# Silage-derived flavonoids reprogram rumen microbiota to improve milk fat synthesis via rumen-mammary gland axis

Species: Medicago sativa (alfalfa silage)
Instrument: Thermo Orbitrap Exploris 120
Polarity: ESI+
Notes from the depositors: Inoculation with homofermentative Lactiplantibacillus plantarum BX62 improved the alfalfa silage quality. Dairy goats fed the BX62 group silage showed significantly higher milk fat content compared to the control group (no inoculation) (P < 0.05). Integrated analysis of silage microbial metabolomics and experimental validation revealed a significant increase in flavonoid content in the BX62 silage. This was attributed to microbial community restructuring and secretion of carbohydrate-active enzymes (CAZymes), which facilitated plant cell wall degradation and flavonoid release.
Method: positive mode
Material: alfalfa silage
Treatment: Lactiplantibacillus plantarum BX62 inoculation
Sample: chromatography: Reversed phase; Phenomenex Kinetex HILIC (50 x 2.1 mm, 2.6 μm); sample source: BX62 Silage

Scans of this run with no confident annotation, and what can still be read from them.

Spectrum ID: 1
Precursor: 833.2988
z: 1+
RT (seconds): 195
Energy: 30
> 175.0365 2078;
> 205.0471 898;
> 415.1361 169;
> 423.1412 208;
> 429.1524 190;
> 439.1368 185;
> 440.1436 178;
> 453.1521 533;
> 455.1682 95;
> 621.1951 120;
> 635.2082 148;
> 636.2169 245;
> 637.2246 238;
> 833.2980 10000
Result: Likely formula C42H50O16 ([M+Na]+, ion C42H50NaO16+). (p = 0.79).
Peak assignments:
- 833.2980 precursor
- 637.2246 C32H38NaO12+ loss of C10H12O4
- 636.2169 C32H37NaO12+•
- 635.2082 C32H36NaO12+ loss of C10H14O4
- 455.1682 C23H28NaO8+
- 453.1521 C23H26NaO8+
- 439.1368 C22H24NaO8+
- 429.1524 C21H26NaO8+
- 423.1412 C22H24NaO7+
- 415.1361 C20H24NaO8+
- 205.0471 C9H10NaO4+
- 175.0365 C8H8NaO3+
Ranked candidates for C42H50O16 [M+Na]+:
- COc1cc(C(O)C(CO)Oc2c(OC)cc(C3OCC4C(c5cc(OC)c(OC(CO)C(O)c6ccc(O)c(OC)c6)c(OC)c5)OCC34)cc2OC)ccc1O: 0.22
- COc1cc(C(O)C(CO)Oc2ccc(C(O)C(CO)Oc3c(OC)cc(C4OCC5C(c6cc(OC)c(O)c(OC)c6)OCC45)cc3OC)cc2OC)ccc1O: 0.06
- COc1cc(C(O)C(CO)Oc2c(OC)cc(C(O)C(CO)Oc3c(OC)cc(C4Oc5c(OC)cc(C=CCO)cc5C4CO)cc3OC)cc2OC)ccc1O: 0.05
- COc1cc(C(O)C(CO)Oc2c(OC)cc(C3OCC4C(c5cc(OC)c(OC(CO)C(O)c6cccc(O)c6OC)c(OC)c5)OCC34)cc2OC)ccc1O: 0.04
- not listed: 0.63

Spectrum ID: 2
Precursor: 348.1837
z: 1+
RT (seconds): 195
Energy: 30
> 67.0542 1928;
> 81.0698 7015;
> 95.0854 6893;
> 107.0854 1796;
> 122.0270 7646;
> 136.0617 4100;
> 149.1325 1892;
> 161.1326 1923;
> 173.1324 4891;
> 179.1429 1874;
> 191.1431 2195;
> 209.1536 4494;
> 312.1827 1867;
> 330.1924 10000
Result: By mass alone: 173.1324 C13H17+, 161.1326 C12H17+, 149.1325 C11H17+, 136.0617 C5H6N5+, 107.0854 C8H11+, 95.0854 C7H11+, 81.0698 C6H9+, 67.0542 C5H7+.

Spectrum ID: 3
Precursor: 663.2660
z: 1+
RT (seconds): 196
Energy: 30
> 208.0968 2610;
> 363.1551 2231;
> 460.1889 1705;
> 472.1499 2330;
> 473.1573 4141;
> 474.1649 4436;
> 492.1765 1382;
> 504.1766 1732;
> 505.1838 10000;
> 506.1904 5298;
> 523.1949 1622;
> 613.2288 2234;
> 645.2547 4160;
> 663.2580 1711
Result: Tentative composition C34H39N4O10+. (p = 0.50).
Peak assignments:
- 663.2580 precursor
- 645.2547 C34H37N4O9+ loss of H2O
- 613.2288 C33H33N4O8+ loss of CH6O2
- 506.1904 C27H28N3O7+ loss of C7H11NO3
- 504.1766 C27H26N3O7+ loss of C7H13NO3
- 492.1765 C26H26N3O7+ loss of C8H13NO3
- 474.1649 C26H24N3O6+ loss of C8H15NO4
- 473.1573 C26H23N3O6+•
- 472.1499 C26H22N3O6+ loss of C8H17NO4
- 460.1889 C31H26NO3+
- 363.1551 C18H23N2O6+
- 208.0968 C11H14NO3+

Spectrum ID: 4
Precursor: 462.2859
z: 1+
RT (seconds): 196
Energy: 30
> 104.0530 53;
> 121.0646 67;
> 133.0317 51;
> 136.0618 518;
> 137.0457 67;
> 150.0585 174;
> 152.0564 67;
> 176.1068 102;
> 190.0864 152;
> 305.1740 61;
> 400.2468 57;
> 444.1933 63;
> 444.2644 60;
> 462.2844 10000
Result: By mass alone: 137.0457 C5H5N4O+, 136.0618 C5H6N5+, 121.0646 C8H9O+.

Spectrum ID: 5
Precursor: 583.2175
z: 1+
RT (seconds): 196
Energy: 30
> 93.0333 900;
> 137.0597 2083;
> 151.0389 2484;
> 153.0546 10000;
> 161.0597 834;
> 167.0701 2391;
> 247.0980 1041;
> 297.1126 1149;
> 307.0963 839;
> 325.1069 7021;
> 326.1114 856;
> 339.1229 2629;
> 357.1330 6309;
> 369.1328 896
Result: Tentative composition C31H35O11+. (p = 0.81).
Peak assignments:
- 369.1328 C21H21O6+
- 357.1330 C20H21O6+
- 339.1229 C20H19O5+
- 325.1069 C19H17O5+
- 307.0963 C19H15O4+
- 297.1126 C18H17O4+
- 167.0701 C9H11O3+
- 161.0597 C10H9O2+
- 153.0546 C8H9O3+
- 151.0389 C8H7O3+
- 137.0597 C8H9O2+
- 93.0333 C6H5O+

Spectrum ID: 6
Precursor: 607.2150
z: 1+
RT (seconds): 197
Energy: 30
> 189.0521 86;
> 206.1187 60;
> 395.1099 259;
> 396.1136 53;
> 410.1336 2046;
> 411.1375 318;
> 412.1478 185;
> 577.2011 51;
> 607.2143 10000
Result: Likely formula C31H36O11 ([M+Na]+, ion C31H36NaO11+). (p = 0.95).
Peak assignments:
- 607.2143 precursor
- 410.1336 C21H23NaO7+•
- 395.1099 C20H20NaO7+
- 189.0521 C9H10NaO3+
Ranked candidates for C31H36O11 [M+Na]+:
- buddlenol B, COc1cc(C(O)C(CO)Oc2c(OC)cc(C3Oc4c(OC)cc(C=CCO)cc4C3CO)cc2OC)ccc1O: 0.25
- Hedyotol C, COc1cc(C(O)C(CO)Oc2c(OC)cc(C3OCC4C(c5ccc(O)c(OC)c5)OCC34)cc2OC)ccc1O: 0.23
- not listed: 0.52

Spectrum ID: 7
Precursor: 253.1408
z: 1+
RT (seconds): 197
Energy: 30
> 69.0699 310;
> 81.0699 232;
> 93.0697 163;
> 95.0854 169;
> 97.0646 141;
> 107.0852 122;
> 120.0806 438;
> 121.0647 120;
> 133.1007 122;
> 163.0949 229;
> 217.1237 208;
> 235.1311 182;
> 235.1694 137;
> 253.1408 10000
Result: Precursor loses H2O to 235.1311. By mass alone: 120.0806 C8H10N+, 97.0646 C6H9O+, 95.0854 C7H11+, 81.0699 C6H9+, 69.0699 C5H9+.

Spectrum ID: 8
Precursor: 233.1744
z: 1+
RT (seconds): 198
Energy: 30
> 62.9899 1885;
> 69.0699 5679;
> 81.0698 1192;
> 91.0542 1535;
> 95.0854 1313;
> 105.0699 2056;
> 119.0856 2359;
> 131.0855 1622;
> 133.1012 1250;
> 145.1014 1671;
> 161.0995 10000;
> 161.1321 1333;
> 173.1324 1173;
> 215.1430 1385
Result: The ion is C12H25O4+. Another ion of the same compound would help confirm this. (p = 0.98).
Peak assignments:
- 161.1321 C12H17+ loss of H8O4
- 145.1014 C11H13+ loss of CH12O4
- 133.1012 C10H13+ loss of C2H12O4
- 131.0855 C10H11+ loss of C2H14O4
- 119.0856 C9H11+ loss of C3H14O4
- 105.0699 C8H9+ loss of C4H16O4
- 95.0854 C7H11+ loss of C5H14O4
- 91.0542 C7H7+ loss of C5H18O4
- 81.0698 C6H9+ loss of C6H16O4
- 69.0699 C5H9+ loss of C7H16O4

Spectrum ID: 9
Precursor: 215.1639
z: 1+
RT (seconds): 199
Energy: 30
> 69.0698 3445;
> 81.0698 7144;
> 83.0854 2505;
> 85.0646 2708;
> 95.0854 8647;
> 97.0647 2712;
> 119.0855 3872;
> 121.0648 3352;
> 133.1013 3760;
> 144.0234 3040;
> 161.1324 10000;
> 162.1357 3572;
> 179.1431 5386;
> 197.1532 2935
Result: Likely formula C12H22O3 ([M+H]+, ion C12H23O3+). (p = 0.83).
Peak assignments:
- 197.1532 C12H21O2+ loss of H2O
- 179.1431 C12H19O+ loss of 2 H2O
- 161.1324 C12H17+ loss of 3 H2O
- 133.1013 C10H13+ loss of C2H10O3
- 119.0855 C9H11+ loss of C3H12O3
- 97.0647 C6H9O+ loss of C6H14O2
- 95.0854 C7H11+ loss of C5H12O3
- 85.0646 C5H9O+ loss of C7H14O2
- 83.0854 C6H11+ loss of C6H12O3
- 81.0698 C6H9+ loss of C6H14O3
- 69.0698 C5H9+ loss of C7H14O3

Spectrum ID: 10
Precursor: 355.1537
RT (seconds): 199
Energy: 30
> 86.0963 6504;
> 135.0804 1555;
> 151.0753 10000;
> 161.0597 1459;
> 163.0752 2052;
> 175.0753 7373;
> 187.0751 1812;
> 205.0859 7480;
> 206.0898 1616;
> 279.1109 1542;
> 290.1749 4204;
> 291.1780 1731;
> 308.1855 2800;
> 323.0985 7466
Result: By mass alone: 151.0753 C9H11O2+, 135.0804 C9H11O+, 86.0963 C5H12N+.

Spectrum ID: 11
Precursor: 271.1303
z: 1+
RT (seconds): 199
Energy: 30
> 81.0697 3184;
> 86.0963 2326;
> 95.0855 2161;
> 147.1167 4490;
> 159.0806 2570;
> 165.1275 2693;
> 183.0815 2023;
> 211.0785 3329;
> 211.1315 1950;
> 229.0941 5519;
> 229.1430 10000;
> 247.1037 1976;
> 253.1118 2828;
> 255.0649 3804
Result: By mass alone: 165.1275 C11H17O+, 147.1167 C11H15+, 95.0855 C7H11+, 86.0963 C5H12N+, 81.0697 C6H9+. The spectrum may be mixed.

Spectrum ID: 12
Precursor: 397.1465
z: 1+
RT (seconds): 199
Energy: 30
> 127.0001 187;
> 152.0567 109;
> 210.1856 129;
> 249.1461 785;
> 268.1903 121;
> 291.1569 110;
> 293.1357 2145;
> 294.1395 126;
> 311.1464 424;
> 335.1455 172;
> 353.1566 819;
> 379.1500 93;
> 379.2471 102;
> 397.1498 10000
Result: Precursor loses CO2 to 353.1566, C3H2O3 to 311.1464. Ranked ion formulas (unconfirmed): C17H26NaO9+ (score 0.52, explains 66%). The first would be C17H26O9 as [M+Na]+. Assuming C17H26NaO9+: fragments: 353.1566 C16H26NaO7+, 335.1455 C16H24NaO6+, 311.1464 C14H24NaO6+, 293.1357 C14H22NaO5+, 291.1569 C15H24NaO4+, 249.1461 C13H22NaO3+, 127.0001 C3H4NaO4+.

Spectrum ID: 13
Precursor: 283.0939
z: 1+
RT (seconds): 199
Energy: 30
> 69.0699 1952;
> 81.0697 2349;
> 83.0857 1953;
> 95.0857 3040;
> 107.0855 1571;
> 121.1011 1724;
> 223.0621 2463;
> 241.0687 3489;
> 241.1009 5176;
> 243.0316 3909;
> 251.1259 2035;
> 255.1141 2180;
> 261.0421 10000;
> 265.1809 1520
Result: By mass alone: 121.1011 C9H13+, 107.0855 C8H11+, 95.0857 C7H11+, 83.0857 C6H11+, 81.0697 C6H9+, 69.0699 C5H9+.

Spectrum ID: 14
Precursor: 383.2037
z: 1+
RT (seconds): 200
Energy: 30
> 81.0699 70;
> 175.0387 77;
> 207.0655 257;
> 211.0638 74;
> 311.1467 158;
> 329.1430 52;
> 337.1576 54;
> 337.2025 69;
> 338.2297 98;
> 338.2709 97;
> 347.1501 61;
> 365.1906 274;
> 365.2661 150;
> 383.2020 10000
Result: Tentative composition C18H32NaO7+. This scan alone may not settle the call. The spectrum may be mixed.

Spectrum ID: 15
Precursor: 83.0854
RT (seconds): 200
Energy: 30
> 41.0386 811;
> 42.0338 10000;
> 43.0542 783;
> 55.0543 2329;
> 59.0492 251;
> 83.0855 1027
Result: The ion is C6H11+. Much of the strong signal is not assigned to this ion.

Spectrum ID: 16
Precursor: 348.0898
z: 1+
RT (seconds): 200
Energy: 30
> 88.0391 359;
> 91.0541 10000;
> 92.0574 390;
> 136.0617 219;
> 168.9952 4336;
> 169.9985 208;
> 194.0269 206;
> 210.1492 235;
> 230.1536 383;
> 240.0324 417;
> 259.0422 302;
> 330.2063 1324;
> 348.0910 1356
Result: Ranked ion formulas (unconfirmed): C17H18NO5S+ (score 0.76, explains 70%). The first would be C17H17NO5S as [M+H]+. Assuming C17H18NO5S+: peaks explained: 240.0324 C10H10NO4S+, 168.9952 C7H5O3S+, 91.0541 C7H7+.

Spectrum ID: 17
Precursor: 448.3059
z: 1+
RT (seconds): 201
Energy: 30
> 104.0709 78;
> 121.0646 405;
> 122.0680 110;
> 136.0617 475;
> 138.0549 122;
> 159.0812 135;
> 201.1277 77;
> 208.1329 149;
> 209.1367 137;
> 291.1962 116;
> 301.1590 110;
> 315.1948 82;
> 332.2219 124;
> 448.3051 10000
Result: By mass alone: 138.0549 C7H8NO2+, 136.0617 C5H6N5+, 121.0646 C8H9O+, 104.0709 C4H10NO2+.

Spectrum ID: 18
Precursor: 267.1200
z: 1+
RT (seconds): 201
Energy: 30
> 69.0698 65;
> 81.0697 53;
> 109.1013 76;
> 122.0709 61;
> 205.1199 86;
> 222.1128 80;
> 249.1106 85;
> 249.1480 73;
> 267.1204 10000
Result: Tentative composition C12H20NaO5+. This scan alone may not settle the call. (p = 0.86).
Peak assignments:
- 267.1204 precursor
- 205.1199 C11H18NaO2+ loss of CH2O3
- 109.1013 C8H13+ loss of C4H7NaO5
- 81.0697 C6H9+ loss of C6H11NaO5
- 69.0698 C5H9+ loss of C7H11NaO5
Ranked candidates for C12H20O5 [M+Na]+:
- Phomolide G, CCCC1CC(O)C(O)C=CC(O)CC(=O)O1: 0.20
- not listed: 0.80

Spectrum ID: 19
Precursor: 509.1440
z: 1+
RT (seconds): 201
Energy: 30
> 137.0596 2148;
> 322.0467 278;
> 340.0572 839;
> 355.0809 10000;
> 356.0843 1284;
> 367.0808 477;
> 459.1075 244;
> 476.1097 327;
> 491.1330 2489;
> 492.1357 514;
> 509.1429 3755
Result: Likely formula C27H24O10 ([M+H]+, ion C27H25O10+). (p = 0.86).
Peak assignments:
- 509.1429 precursor
- 491.1330 C27H23O9+ loss of H2O
- 367.0808 C20H15O7+ loss of C7H10O3
- 355.0809 C19H15O7+ loss of C8H10O3
- 137.0596 C8H9O2+
Ranked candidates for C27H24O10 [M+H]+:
- COc1cc(C2c3c(cc(OC)c(O)c3OC)-c3oc4cc(O)cc(O)c4c(=O)c3C2CO)ccc1O: 0.15
- not listed: 0.85

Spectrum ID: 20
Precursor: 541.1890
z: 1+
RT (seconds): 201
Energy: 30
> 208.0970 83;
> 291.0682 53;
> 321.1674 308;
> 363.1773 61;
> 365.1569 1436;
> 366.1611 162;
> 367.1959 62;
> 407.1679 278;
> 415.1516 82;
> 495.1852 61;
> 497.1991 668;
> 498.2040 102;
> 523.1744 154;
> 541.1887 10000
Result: Likely formula C23H34O13 ([M+Na]+, ion C23H34NaO13+). Another ion of the same compound would help confirm this. (p = 0.86).
Peak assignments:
- 541.1887 precursor
- 497.1991 C22H34NaO11+ loss of CO2
- 407.1679 C19H28NaO8+ loss of C4H6O5
- 367.1959 C16H31O9+ loss of C7H3NaO4
- 365.1569 C17H26NaO7+ loss of C6H8O6
- 363.1773 C18H28NaO6+ loss of C5H6O7
- 321.1674 C16H26NaO5+

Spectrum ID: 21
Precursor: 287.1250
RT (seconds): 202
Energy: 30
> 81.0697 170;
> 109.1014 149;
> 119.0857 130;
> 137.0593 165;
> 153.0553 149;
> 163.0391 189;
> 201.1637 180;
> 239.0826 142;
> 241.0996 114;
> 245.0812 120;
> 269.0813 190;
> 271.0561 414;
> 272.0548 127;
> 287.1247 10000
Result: By mass alone: 119.0857 C9H11+, 109.1014 C8H13+, 81.0697 C6H9+.

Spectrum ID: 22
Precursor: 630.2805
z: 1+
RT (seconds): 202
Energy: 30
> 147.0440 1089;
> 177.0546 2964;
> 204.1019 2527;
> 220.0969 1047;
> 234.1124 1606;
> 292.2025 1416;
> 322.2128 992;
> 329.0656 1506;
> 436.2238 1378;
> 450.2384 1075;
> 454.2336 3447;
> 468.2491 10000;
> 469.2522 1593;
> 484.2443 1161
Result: Tentatively COc1cc(C=CC(=O)NCCCN(CCCCNC(=O)C=Cc2ccc(O)cc2)C(=O)C=Cc2ccc(O)c(O)c2)ccc1O or a related isomer (C35H39N3O8, [M+H]+). (p = 0.52).
Peak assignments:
- 484.2443 C26H34N3O6+ loss of C9H6O2
- 468.2491 C26H34N3O5+ loss of C9H6O3
- 454.2336 C25H32N3O5+ loss of C10H8O3
- 450.2384 C26H32N3O4+ loss of C9H8O4
- 436.2238 C25H30N3O4+ loss of C10H10O4
- 329.0656 C17H13O7+
- 322.2128 C17H28N3O3+
- 292.2025 C16H26N3O2+
- 234.1124 C13H16NO3+
- 220.0969 C12H14NO3+
- 204.1019 C12H14NO2+
- 177.0546 C10H9O3+
- 147.0440 C9H7O2+
Ranked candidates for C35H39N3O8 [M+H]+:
- COc1cc(C=CC(=O)NCCCCN(CCCNC(=O)C=Cc2ccc(O)cc2)C(=O)C=Cc2ccc(O)c(O)c2)ccc1O: 0.30
- COc1cc(C=CC(=O)NCCCN(CCCCNC(=O)C=Cc2ccc(O)cc2)C(=O)C=Cc2ccc(O)c(O)c2)ccc1O: 0.23
- not listed: 0.47

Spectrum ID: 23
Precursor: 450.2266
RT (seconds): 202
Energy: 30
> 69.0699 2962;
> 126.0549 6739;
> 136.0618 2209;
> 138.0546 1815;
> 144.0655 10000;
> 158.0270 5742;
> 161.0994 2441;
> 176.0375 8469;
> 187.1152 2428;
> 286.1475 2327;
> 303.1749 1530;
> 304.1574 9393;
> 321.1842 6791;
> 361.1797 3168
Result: Likely formula C19H35N3O7S ([M+H]+, ion C19H36N3O7S+). (p = 0.76).
Peak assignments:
- 361.1797 C16H29N2O5S+ loss of C3H7NO2
- 321.1842 C14H29N2O4S+ loss of C5H7NO3
- 304.1574 C14H26NO4S+ loss of C5H10N2O3
- 286.1475 C14H24NO3S+ loss of C5H12N2O4
- 187.1152 C10H19OS+
- 176.0375 C6H10NO3S+
- 161.0994 C8H17OS+
- 158.0270 C6H8NO2S+
- 144.0655 C6H10NO3+
- 138.0546 C7H8NO2+
- 126.0549 C6H8NO2+
- 69.0699 C5H9+

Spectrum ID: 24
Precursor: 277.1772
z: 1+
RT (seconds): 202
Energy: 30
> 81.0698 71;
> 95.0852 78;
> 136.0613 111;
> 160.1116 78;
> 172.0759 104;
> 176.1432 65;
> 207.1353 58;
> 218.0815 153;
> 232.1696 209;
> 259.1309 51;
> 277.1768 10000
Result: Tentative composition C15H26NaO3+. This scan alone may not settle the call.

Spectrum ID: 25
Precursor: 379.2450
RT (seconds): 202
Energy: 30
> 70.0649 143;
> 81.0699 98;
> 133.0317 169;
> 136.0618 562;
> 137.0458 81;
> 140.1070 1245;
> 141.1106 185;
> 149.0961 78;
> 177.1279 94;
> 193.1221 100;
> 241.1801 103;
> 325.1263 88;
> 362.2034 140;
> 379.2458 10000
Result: By mass alone: 149.0961 C10H13O+, 140.1070 C8H14NO+, 137.0458 C5H5N4O+, 136.0618 C5H6N5+, 81.0699 C6H9+, 70.0649 C4H8N+. Ranked ion formulas (unconfirmed): C18H31N6O3+ (score 0.30, explains 73%).

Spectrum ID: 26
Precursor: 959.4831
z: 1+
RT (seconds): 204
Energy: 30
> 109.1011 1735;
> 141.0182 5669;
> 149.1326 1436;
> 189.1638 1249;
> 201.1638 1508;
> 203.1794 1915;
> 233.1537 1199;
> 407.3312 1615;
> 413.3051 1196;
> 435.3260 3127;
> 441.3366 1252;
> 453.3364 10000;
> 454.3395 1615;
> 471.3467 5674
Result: Tentatively CC1(C)CCC2(C(=O)OC3OC(CO)C(O)C(O)C3O)CCC3(C)C(=CCC4C5(C)CC(O)C(OC6OC(C(=O)O)C(O)C(OC7OCC(O)C(O)C7O)C6O)C(C)(CO)C5CCC43C)C2C1 or a related isomer (C47H74O20, [M+H]+). (p = 0.52).
Peak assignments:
- 471.3467 C30H47O4+
- 453.3364 C30H45O3+
- 441.3366 C29H45O3+
- 435.3260 C30H43O2+
- 413.3051 C27H41O3+
- 407.3312 C29H43O+
- 233.1537 C15H21O2+
- 203.1794 C15H23+
- 201.1638 C15H21+
- 189.1638 C14H21+
- 149.1326 C11H17+
- 141.0182 C6H5O4+
- 109.1011 C8H13+
Ranked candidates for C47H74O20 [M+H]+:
- CC1(C)CCC2(C(=O)OC3OC(CO)C(O)C(O)C3O)CCC3(C)C(=CCC4C5(C)CC(O)C(OC6OC(C(=O)O)C(O)C(OC7OCC(O)C(O)C7O)C6O)C(C)(CO)C5CCC43C)C2C1: 0.10
- not listed: 0.90

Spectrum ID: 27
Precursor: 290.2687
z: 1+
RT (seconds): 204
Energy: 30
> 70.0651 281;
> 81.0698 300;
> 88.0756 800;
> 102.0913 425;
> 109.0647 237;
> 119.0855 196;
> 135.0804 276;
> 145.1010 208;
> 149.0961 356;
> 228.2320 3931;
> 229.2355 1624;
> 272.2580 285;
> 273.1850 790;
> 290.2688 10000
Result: Tentatively 2-[decyl-[2-(2-hydroxyethoxy)ethyl]amino]ethanol, CCCCCCCCCCN(CCO)CCOCCO or a related isomer (C16H35NO3, [M+H]+). (p = 0.69).
Peak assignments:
- 290.2688 precursor
- 272.2580 C16H34NO2+ loss of H2O
- 228.2320 C14H30NO+ loss of C2H6O2
- 119.0855 C9H11+ loss of C7H25NO3
- 109.0647 C7H9O+ loss of C9H27NO2
- 102.0913 C5H12NO+ loss of C11H24O2
- 88.0756 C4H10NO+
- 81.0698 C6H9+
- 70.0651 C4H8N+
Ranked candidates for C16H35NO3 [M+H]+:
- 2-[decyl-[2-(2-hydroxyethoxy)ethyl]amino]ethanol, CCCCCCCCCCN(CCO)CCOCCO: 0.69
- not listed: 0.31

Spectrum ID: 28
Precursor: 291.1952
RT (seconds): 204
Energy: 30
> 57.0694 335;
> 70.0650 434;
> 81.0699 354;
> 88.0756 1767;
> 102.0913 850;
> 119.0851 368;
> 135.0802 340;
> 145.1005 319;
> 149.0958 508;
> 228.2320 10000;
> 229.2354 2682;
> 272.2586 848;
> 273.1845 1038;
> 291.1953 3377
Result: Tentative composition C18H27O3+. The spectrum may be mixed.

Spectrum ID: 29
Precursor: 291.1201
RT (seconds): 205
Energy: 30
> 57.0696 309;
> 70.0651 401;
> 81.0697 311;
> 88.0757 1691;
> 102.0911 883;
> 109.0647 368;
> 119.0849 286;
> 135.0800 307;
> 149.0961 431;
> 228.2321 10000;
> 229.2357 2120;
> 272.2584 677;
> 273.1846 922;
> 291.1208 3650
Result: Tentative composition C14H20NaO5+. This scan alone may not settle the call. The spectrum may be mixed.
